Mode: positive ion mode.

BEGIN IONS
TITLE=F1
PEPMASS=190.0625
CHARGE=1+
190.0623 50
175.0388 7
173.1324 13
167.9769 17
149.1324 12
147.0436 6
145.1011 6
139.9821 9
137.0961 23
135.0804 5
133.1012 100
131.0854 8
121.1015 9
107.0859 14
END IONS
By mass alone: 107.0859 C8H11+. Elutes at 163 s.

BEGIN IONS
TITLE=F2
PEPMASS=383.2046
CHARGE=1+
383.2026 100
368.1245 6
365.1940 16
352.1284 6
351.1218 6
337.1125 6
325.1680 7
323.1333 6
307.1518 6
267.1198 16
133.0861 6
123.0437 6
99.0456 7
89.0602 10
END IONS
Tentative composition C18H32NaO7+. This scan alone may not settle the call. Elutes at 161 s.

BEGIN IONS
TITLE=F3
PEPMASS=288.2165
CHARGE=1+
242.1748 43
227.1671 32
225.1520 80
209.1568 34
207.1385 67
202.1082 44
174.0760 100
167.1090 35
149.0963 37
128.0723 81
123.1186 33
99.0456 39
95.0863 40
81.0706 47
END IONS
The ion is C15H30NO4+. This scan alone may not settle the call. Elutes at 162 s.

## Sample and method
Listed for the study as a whole: Homo sapiens, environmental samples
Instrument: Orbitrap (Q-Exactive)
Study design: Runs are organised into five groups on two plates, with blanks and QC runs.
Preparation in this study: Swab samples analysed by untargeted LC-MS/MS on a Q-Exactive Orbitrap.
Material: swab
